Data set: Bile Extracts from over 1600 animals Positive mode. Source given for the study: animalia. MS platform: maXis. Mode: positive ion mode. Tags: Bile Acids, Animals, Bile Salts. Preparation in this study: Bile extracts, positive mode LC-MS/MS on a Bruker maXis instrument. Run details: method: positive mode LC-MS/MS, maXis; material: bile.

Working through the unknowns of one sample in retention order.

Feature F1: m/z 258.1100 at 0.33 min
104.1097 -- 100
184.0747 -- 81 C5H15NO4P+
125.0007 -- 75 C2H6O4P+
137.0479 -- 23
132.1037 -- 17 C6H14NO2+
116.0377 -- 11
130.0961 -- 10
109.0483 -- 10
185.0738 -- 9
98.9849 -- 8 H4O4P+
166.0530 -- 8
112.0483 -- 8
110.0711 -- 7
104.0733 -- 7
127.0102 -- 7
210.1182 -- 6
129.1087 -- 6
115.0779 -- 6
157.0836 -- 6
177.0690 -- 6 C7H14O3P+
150.0544 -- 5 C8H8NO2+
165.0415 -- 5
Assignment: The ion is C8H21NO6P+. Likely class: Glycerophospholipids. Confidence 1.00.

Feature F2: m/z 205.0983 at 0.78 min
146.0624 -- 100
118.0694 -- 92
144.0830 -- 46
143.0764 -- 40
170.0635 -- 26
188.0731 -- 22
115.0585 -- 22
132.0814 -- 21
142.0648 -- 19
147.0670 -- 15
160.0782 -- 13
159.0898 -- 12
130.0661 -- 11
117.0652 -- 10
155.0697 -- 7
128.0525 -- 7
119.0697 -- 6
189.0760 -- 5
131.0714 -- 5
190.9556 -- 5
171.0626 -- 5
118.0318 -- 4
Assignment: Tentative composition C11H13N2O2+. This scan alone may not settle the call. Much of the strong signal is not assigned to this ion.

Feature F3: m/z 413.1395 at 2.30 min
136.0631 -- 100 C5H6N5+ protonated adenine
162.0457 -- 58
281.0999 -- 28 C10H13N6O4+ (*n1cnc2c(NC(=O)NC(C(=O)O)C(C)O)ncnc21)
136.0258 -- 8
137.0681 -- 7
163.0391 -- 6 C9H7O3+
337.2043 -- 6
126.0546 -- 6 C6H8NO2+
201.1157 -- 6
245.0964 -- 6
229.1487 -- 5
140.0860 -- 5
313.2127 -- 5
258.9348 -- 5
199.1775 -- 5
Assignment: [M+H]+ of C15H20N6O8, probably N6-Threonylcarbamoyladenosine, CC(O)C(NC(=O)Nc1ncnc2c1ncn2C1OC(CO)C(O)C1O)C(=O)O. Likely class: Purine nucleosides. Confidence 0.73.
Structure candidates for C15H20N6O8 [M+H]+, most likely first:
- N6-Threonylcarbamoyladenosine, CC(O)C(NC(=O)Nc1ncnc2c1ncn2C1OC(CO)C(O)C1O)C(=O)O 0.73
- none of these 0.27

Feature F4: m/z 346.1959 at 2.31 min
201.1245 -- 100 C9H17N2O3+
156.1029 -- 34 C8H14NO2+
187.1068 -- 22 C8H15N2O3+
141.1034 -- 12 C7H13N2O+
142.0873 -- 10 C7H12NO2+
327.0565 -- 10
202.1267 -- 9
116.0736 -- 9
202.0998 -- 6
166.0912 -- 6
157.1081 -- 6
138.0915 -- 5 C8H12NO+
183.1087 -- 5
231.1691 -- 4 C11H23N2O3+
Assignment: Likely formula C15H27N3O6 ([M+H]+, ion C15H28N3O6+). This scan alone may not settle the call. Confidence 0.81.

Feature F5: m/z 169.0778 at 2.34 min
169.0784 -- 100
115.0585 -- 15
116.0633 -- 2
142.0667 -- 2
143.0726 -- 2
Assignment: The ion is C11H9N2+. This scan alone may not settle the call.

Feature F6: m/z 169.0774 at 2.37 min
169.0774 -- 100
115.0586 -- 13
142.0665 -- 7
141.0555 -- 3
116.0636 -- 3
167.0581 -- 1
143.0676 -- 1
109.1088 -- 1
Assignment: The ion is C11H9N2+. This scan alone may not settle the call.

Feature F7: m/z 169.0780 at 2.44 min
169.0774 -- 100 C11H9N2+ (precursor)
115.0561 -- 17 C9H7+
142.0661 -- 7 C10H8N+
116.0606 -- 3
140.0495 -- 1 C10H6N+
160.0794 -- 1
141.0651 -- 1
167.0582 -- 1
Assignment: [M+H]+ of C11H8N2; best candidate, uncertain: Norharman, c1ccc2c(c1)[nH]c1cnccc12. Likely class: Indoles and derivatives. Confidence 0.57.
Structure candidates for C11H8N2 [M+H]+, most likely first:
- Norharman, c1ccc2c(c1)[nH]c1cnccc12 0.57
- 5-Carboline, c1ccc2c(c1)[nH]c1ccncc12 0.05
- none of these 0.38

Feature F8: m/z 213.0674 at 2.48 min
185.0713 -- 100 C11H9N2O+
167.0644 -- 31
186.0784 -- 14
140.0480 -- 14 C10H6N+
213.0672 -- 6 C12H9N2O2+ (precursor)
168.0627 -- 5
Assignment: Likely formula C12H8N2O2 ([M+H]+, ion C12H9N2O2+). Confidence 0.85.
Structure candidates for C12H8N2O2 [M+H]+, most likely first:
- 9H-beta-carboline-3-carboxylic acid, O=C(O)c1cc2c3ccccc3nc-2c[nH]1 0.14
- 9H-pyrido[3,4-b]indole-3-carboxylic acid, O=C(O)c1cc2c(cn1)[nH]c1ccccc12 0.05
- none of these 0.81

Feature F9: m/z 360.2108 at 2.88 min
201.1236 -- 100 C9H17N2O3+
156.1032 -- 28 C8H14NO2+
141.1043 -- 18 C7H13N2O+
202.1241 -- 9
183.1154 -- 6
120.0867 -- 5
167.0852 -- 5 C13H11+
299.1138 -- 4
114.0716 -- 4
132.1001 -- 4
156.0740 -- 4
Assignment: [M+H]+ of C16H29N3O6; a weak lead is Asp-Leu-Ile, CCC(C)C(NC(=O)C(CC(C)C)NC(=O)C(N)CC(=O)O)C(=O)O or something close to it. Likely class: Polypeptides. This scan alone may not settle the call. Confidence 0.51.
Structure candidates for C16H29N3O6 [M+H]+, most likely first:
- Asp-Ile-Ile, CCC(C)C(NC(=O)C(NC(=O)C(N)CC(=O)O)C(C)CC)C(=O)O 0.10
- Asp-Leu-Ile, CCC(C)C(NC(=O)C(CC(C)C)NC(=O)C(N)CC(=O)O)C(=O)O 0.07
- Asp-Leu-Leu, CC(C)CC(NC(=O)C(CC(C)C)NC(=O)C(N)CC(=O)O)C(=O)O 0.07
- Asp-Ile-Leu, CCC(C)C(NC(=O)C(N)CC(=O)O)C(=O)NC(CC(C)C)C(=O)O 0.07
- none of these 0.69

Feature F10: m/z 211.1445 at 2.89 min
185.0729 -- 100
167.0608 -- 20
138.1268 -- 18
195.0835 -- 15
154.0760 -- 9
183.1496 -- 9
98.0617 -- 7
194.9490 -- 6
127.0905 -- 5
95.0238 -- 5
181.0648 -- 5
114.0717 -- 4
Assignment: Tentative composition C11H19N2O2+. Much of the strong signal is not assigned to this ion.

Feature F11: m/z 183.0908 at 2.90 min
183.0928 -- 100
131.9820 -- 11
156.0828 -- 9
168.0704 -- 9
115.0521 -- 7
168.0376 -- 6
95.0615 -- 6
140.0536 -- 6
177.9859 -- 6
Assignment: The ion is C12H11N2+. This scan alone may not settle the call.

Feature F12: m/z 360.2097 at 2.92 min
201.1231 -- 100 C9H17N2O3+
141.1045 -- 32
156.1039 -- 30 C8H14NO2+
183.1132 -- 11 C9H15N2O2+
263.1428 -- 10
116.0743 -- 9
242.0653 -- 9
142.0723 -- 9
120.0818 -- 8 C8H10N+
319.0402 -- 8
156.0785 -- 8
314.1015 -- 8
207.0251 -- 7
188.0996 -- 7
257.0753 -- 7
137.0730 -- 7 C7H9N2O+
169.0800 -- 6
293.1644 -- 6
114.0705 -- 6
122.0718 -- 6 C6H8N3+
170.0680 -- 6 C4H12NO6+
268.0140 -- 6
Assignment: [M+H]+ of C16H29N3O6; a weak lead is Asp-Leu-Ile, CCC(C)C(NC(=O)C(CC(C)C)NC(=O)C(N)CC(=O)O)C(=O)O or something close to it. Likely class: Polypeptides. This scan alone may not settle the call. Confidence 0.51.
Structure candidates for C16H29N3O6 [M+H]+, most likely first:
- Asp-Ile-Ile, CCC(C)C(NC(=O)C(NC(=O)C(N)CC(=O)O)C(C)CC)C(=O)O 0.10
- Asp-Leu-Ile, CCC(C)C(NC(=O)C(CC(C)C)NC(=O)C(N)CC(=O)O)C(=O)O 0.07
- Asp-Leu-Leu, CC(C)CC(NC(=O)C(CC(C)C)NC(=O)C(N)CC(=O)O)C(=O)O 0.07
- Asp-Ile-Leu, CCC(C)C(NC(=O)C(N)CC(=O)O)C(=O)NC(CC(C)C)C(=O)O 0.07
- none of these 0.69

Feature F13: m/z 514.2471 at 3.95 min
209.1329 -- 100
126.0242 -- 97
335.1961 -- 87
337.2474 -- 59
227.1461 -- 56
462.2619 -- 54
353.2125 -- 45
317.1903 -- 39
208.0665 -- 37 C7H14NO4S+
199.1504 -- 26
213.1617 -- 24
293.1896 -- 23
336.1972 -- 22
319.2352 -- 22
478.2230 -- 19
210.1384 -- 17
197.1358 -- 16
157.0995 -- 16
275.1817 -- 16
185.1318 -- 15
159.1166 -- 15
211.1502 -- 14
Assignment: Tentative composition C23H41NNaO8S+. Another ion of the same compound would help confirm this. Confidence 0.64.

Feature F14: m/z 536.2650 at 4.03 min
148.0067 -- 100 C4H6NO3S+
411.2504 -- 75
412.2545 -- 28
518.2554 -- 21 C26H41NNaO6S+
536.2720 -- 12 C26H43NNaO7S+ (precursor)
500.2410 -- 12
393.2321 -- 9
149.0096 -- 7
519.2545 -- 6
413.2598 -- 6
394.2391 -- 4
534.2086 -- 4
Assignment: [M+Na]+ of C26H43NO7S; a weak lead is CC(CCC(=O)NCCS(=O)(=O)O)C1CCC2C3C(O)CC4CC(O)CCC4(C)C3CC(=O)C12C or something close to it. Likely class: Steroids and steroid derivatives. Confidence 0.60.

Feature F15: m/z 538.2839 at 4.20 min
148.0054 -- 100
411.2549 -- 16
500.2506 -- 16
482.2332 -- 15
375.2260 -- 14
353.2378 -- 12 C17H37O5S+
518.2446 -- 11
150.0050 -- 11 C3H4NO6+
413.2726 -- 10
414.2698 -- 10
393.2343 -- 10
536.2429 -- 9
501.2445 -- 9
395.2402 -- 8
520.2484 -- 8
412.2524 -- 7
502.2603 -- 6
230.0416 -- 6
502.2005 -- 6
131.0844 -- 6
149.0147 -- 5
519.2553 -- 5
Assignment: Tentative composition C26H45NNaO7S+. Likely class: Steroids and steroid derivatives. Confidence 0.54.

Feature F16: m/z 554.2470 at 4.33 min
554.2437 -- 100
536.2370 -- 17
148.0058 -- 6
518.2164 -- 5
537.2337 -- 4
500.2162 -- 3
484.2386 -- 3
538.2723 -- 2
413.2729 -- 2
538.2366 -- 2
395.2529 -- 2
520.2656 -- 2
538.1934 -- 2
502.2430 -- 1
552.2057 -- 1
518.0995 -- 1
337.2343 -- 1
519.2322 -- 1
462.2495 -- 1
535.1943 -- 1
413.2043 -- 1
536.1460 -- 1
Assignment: Neutral losses: H2O to 536.2370, 3 H2O to 500.2162. Formula: undetermined. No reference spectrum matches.

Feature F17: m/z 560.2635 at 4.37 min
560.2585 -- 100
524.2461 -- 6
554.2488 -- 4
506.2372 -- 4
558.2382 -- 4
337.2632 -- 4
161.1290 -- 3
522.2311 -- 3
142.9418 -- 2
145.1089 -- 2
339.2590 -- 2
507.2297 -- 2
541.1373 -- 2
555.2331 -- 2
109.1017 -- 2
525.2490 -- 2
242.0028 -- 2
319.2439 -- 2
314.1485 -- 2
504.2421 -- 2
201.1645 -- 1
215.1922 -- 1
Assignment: Neutral losses: 2 H2O to 524.2461, 3 H2O to 506.2372. Formula: undetermined. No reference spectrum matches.

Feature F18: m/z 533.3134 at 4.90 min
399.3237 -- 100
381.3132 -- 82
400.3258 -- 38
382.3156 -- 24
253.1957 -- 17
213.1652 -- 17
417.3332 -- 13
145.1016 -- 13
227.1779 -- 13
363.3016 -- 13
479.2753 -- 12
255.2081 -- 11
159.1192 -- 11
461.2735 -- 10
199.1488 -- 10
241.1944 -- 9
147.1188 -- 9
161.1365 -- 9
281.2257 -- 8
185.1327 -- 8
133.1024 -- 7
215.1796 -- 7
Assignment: The ion is C27H49O8S+. Much of the strong signal is not assigned to this ion.

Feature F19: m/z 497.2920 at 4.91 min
464.2784 -- 100
399.3246 -- 72 C27H43O2+
381.3144 -- 70
339.2683 -- 69
201.1680 -- 61 C12H25S+
126.0235 -- 60
161.1356 -- 59 C9H21S+
147.1176 -- 52 C11H15+
215.1846 -- 49 C13H27S+
208.0644 -- 37
417.3321 -- 37
133.1014 -- 36 C10H13+
213.1635 -- 36 C16H21+
107.0902 -- 33
109.1041 -- 30
253.1963 -- 30
321.2599 -- 29
229.1962 -- 28
255.2081 -- 27
135.1207 -- 27
189.1663 -- 26
273.2191 -- 24 C19H29O+
Assignment: The ion is C27H45O6S+. Likely class: Steroids and steroid derivatives. Confidence 0.95.

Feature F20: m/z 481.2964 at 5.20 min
383.3288 -- 100 C27H43O+
215.1791 -- 100 C16H23+
161.1330 -- 77 C12H17+
109.1030 -- 64 C8H13+
283.2413 -- 57 C21H31+
203.1811 -- 55
201.1656 -- 54
255.2092 -- 49 C19H27+
189.1664 -- 48
147.1150 -- 44
401.3375 -- 41 C27H45O2+
121.1035 -- 40
175.1489 -- 36 C13H19+
135.1151 -- 33
133.1034 -- 32 C7H17S+
126.0259 -- 31
187.1487 -- 30 C14H19+
145.1045 -- 25 C8H17S+
257.2288 -- 25
159.1208 -- 24 C9H19S+
229.1962 -- 24
107.0931 -- 23
Assignment: Tentative composition C27H45O5S+. Confidence 0.67.

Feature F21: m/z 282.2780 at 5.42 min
282.2778 -- 100 C18H36NO+ (precursor)
264.2695 -- 49 C18H34N+
252.2687 -- 48 C17H34N+
253.2700 -- 12
262.2554 -- 10
264.2267 -- 8
95.0896 -- 8
107.0896 -- 7
265.2718 -- 6
109.0977 -- 5
96.0863 -- 5
252.2083 -- 4
265.2431 -- 4
110.0986 -- 4
266.2713 -- 3
121.1071 -- 3
108.0850 -- 3
168.1840 -- 3
210.2263 -- 3
254.2596 -- 2
98.0940 -- 2
Assignment: The ion is C18H36NO+. This scan alone may not settle the call. Confidence 0.97.

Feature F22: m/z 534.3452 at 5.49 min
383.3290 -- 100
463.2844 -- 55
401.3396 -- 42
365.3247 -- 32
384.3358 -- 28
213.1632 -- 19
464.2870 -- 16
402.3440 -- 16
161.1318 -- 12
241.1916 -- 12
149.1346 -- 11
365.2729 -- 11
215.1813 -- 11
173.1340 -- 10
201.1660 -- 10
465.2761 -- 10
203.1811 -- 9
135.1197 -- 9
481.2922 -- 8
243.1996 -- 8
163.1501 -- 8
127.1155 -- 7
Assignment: Tentative composition C27H52NO7S+.
